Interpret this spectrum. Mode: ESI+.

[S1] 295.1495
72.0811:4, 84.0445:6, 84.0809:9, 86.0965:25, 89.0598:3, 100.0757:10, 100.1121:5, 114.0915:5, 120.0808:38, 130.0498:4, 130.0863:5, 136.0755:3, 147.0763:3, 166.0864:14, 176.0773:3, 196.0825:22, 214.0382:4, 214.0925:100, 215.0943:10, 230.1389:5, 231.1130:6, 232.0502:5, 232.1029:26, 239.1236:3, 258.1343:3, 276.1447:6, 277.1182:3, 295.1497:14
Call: Ion formula probably C11H23N2O7+. This spectrum alone may not be enough to confirm it. Estimated probability 0.69. Observed at 31 s.
Peak assignments: m/z 295.1497 C11H23N2O7+ (precursor); m/z 214.0925 C6H16NO7+ loss of C5H7N; m/z 196.0825 C6H14NO6+ loss of C5H9NO; m/z 166.0864 C9H12NO2+; m/z 130.0863 C6H12NO2+; m/z 120.0808 C8H10N+; m/z 114.0915 C6H12NO+; m/z 100.1121 C6H14N+; m/z 100.0757 C5H10NO+; m/z 86.0965 C5H12N+; m/z 84.0809 C5H10N+; m/z 84.0445 C4H6NO+; m/z 72.0811 C4H10N+

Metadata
Organism or sample type: Homo sapiens
MS platform: Q Exactive
Study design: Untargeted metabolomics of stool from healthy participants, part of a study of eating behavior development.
Run details: method: C18 RP-UHPLC, Q Exactive, positive mode; clinical group: healthy; extract: ethanol-water (9:1); material: stool
Title: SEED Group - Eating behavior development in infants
